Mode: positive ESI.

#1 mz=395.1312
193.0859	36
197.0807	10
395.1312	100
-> [M+Na]+ of C17H24O9; probably Syringin, COc1cc(C=CCO)cc(OC)c1OC1OC(CO)C(O)C(O)C1O or a near isomer. Likely class: Organooxygen compounds. This ion alone may not settle the call.
Peak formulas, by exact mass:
- 193.0859: C11H13O3+
- 197.0807: C10H13O4+ (loss of C7H11NaO5)
- 395.1312: C17H24NaO9+ precursor

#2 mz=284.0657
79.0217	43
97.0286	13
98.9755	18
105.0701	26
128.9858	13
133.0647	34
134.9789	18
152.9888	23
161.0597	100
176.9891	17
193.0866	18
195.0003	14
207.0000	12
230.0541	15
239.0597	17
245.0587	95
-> Low-mass fragments fit 105.0701 C8H9+, 97.0286 C5H5O2+. No formula scored well. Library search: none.

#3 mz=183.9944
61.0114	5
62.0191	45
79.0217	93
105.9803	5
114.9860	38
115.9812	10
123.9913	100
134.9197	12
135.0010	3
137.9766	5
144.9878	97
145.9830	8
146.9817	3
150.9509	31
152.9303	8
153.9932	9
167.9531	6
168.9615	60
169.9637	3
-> Likely inorganic or metal-containing ion.

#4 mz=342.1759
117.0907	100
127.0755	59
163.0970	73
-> Tentative composition C13H28NO9+.
Ranked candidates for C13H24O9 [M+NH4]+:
- COC(CC=O)C(OC1OC(CO)C(O)C(O)C1O)C(C)O, p=0.14
- CC(C)OCC(CC(=O)O)OC1OC(CO)C(O)C(O)C1O, p=0.03
- something else, p=0.83
Peak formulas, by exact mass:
- 117.0907: C6H13O2+
- 127.0755: C7H11O2+
- 163.0970: C7H15O4+ (loss of C6H13NO5)

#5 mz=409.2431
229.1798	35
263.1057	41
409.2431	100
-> The ion is C19H37O9+. This scan alone may not settle the call.

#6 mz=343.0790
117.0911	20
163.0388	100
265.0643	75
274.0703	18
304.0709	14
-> Tentative composition C16H16NaO7+.

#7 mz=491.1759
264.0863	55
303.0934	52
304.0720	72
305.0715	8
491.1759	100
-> The ion is C21H31O13+. This scan alone may not settle the call.

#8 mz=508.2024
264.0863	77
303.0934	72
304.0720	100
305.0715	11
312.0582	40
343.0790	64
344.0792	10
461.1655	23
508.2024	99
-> Tentative composition C21H34NO13+. This scan alone may not settle the call.

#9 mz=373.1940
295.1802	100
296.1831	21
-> Tentative composition C21H29N2O2S+.
Peak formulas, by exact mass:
- 295.1802: C19H23N2O+ (loss of C2H6OS)

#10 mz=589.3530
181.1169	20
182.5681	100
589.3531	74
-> The ion is C38H45N4O2+. This scan alone may not settle the call. Much of the strong signal is not assigned to this ion.

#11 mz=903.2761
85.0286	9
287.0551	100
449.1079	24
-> [M+H]+ of C39H50O24: CC1OC(OCC2OC(Oc3c(-c4ccc(O)cc4)oc4cc(OC5OC(CO)C(O)C(O)C5OC5OC(C)C(O)C(O)C5O)cc(O)c4c3=O)C(O)C(O)C2O)C(O)C(O)C1O, or an isomer much like it. Likely class: Flavonoids.
Ranked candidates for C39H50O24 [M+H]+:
- CC1OC(OCC2OC(Oc3c(-c4ccc(O)cc4)oc4cc(OC5OC(CO)C(O)C(O)C5O)cc(O)c4c3=O)C(OC3OC(C)C(O)C(O)C3O)C(O)C2O)C(O)C(O)C1O, p=0.19
- CC1OC(OCC2OC(Oc3c(-c4ccc(O)cc4)oc4cc(OC5OC(CO)C(O)C(O)C5OC5OC(C)C(O)C(O)C5O)cc(O)c4c3=O)C(O)C(O)C2O)C(O)C(O)C1O, p=0.07
- CC1OC(OC2C(C)OC(OCC3OC(Oc4c(-c5ccc(O)cc5)oc5cc(OC6OC(CO)C(O)C(O)C6O)cc(O)c5c4=O)C(O)C(O)C3O)C(O)C2O)C(O)C(O)C1O (in silico), p=0.04
- CC1OC(Oc2c(-c3ccc(O)cc3)oc3cc(OC4OC(C)C(O)C(O)C4OC4OC(CO)C(O)C(O)C4OC4OC(CO)C(O)C(O)C4O)cc(O)c3c2=O)C(O)C(O)C1O, p=0.04
- something else, p=0.66
Peak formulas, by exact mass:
- 85.0286: C4H5O2+
- 287.0551: C15H11O6+
- 449.1079: C21H21O11+

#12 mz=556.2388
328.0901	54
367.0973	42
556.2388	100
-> The ion is C26H38NO12+. This scan alone may not settle the call.

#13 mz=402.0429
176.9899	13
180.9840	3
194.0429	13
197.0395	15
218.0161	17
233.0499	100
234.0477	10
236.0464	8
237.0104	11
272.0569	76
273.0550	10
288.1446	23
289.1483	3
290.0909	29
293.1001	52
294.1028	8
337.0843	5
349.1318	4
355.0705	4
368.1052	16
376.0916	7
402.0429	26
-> Likely inorganic or metal-containing ion. This scan alone may not settle the call.

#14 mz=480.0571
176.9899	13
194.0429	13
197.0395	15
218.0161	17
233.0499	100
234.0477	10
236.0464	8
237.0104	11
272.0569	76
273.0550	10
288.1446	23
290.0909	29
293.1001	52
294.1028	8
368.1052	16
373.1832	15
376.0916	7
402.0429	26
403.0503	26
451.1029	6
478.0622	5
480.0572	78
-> Likely inorganic or metal-containing ion. This scan alone may not settle the call.

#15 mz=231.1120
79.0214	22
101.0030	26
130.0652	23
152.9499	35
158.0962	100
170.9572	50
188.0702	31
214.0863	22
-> Tentative composition C13H15N2O2+.
Ranked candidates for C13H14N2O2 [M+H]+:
- Tetrahydroharman-3-carboxylic acid, CC1NC(C(=O)O)Cc2c1[nH]c1ccccc21, p=0.30
- something else, p=0.70
Peak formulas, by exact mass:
- 130.0652: C9H8N+ (loss of C4H7NO2)
- 158.0962: C11H12N+ (loss of C2H3NO2)
- 188.0702: C11H10NO2+ (loss of C2H5N)
- 214.0863: C13H12NO2+ (loss of NH3)

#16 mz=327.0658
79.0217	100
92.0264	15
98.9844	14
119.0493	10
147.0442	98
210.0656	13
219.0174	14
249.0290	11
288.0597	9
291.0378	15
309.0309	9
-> No formula scored well. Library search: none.

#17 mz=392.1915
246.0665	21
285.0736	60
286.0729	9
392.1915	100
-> The ion is C17H30NO9+. This scan alone may not settle the call.

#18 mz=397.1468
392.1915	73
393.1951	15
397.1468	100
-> The ion is C17H26NaO9+. This scan alone may not settle the call.

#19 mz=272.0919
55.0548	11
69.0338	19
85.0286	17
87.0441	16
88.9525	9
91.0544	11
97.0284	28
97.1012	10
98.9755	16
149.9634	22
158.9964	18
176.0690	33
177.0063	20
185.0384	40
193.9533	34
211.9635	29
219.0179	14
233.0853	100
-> Low-mass fragments fit 97.0284 C5H5O2+, 91.0544 C7H7+, 87.0441 C4H7O2+, 85.0286 C4H5O2+, 69.0338 C4H5O+. No formula scored well. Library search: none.

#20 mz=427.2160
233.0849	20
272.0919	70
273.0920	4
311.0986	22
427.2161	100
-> Tentative composition C23H31N4O2S+.

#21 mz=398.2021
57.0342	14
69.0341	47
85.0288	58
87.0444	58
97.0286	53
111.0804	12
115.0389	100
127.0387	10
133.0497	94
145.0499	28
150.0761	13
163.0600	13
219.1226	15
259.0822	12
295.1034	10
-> [M+NH4]+ of C16H28O10; a weak lead is 3-Methyl-3-butenyl apiosyl-(1->6)-glucoside, C=C(C)CCOC1OC(COC2OCC(O)(CO)C2O)C(O)C(O)C1O or something close to it.
Ranked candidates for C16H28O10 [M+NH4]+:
- 3-Methyl-3-butenyl apiosyl-(1->6)-glucoside, C=C(C)CCOC1OC(COC2OCC(O)(CO)C2O)C(O)C(O)C1O, p=0.10
- something else, p=0.90
Peak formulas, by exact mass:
- 57.0342: C3H5O+
- 69.0341: C4H5O+
- 85.0288: C4H5O2+
- 87.0444: C4H7O2+
- 97.0286: C5H5O2+
- 111.0804: C7H11O+
- 115.0389: C5H7O3+
- 127.0387: C6H7O3+
- 133.0497: C5H9O4+
- 145.0499: C6H9O4+
- 150.0761: C5H12NO4+
- 163.0600: C6H11O5+
- 219.1226: C10H19O5+ (loss of C6H13NO5)

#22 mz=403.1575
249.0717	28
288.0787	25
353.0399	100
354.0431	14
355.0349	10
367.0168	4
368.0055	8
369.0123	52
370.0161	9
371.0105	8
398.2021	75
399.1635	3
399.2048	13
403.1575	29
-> The ion is C16H28NaO10+. This ion alone may not settle the call. Much of the strong signal is not assigned to this ion.
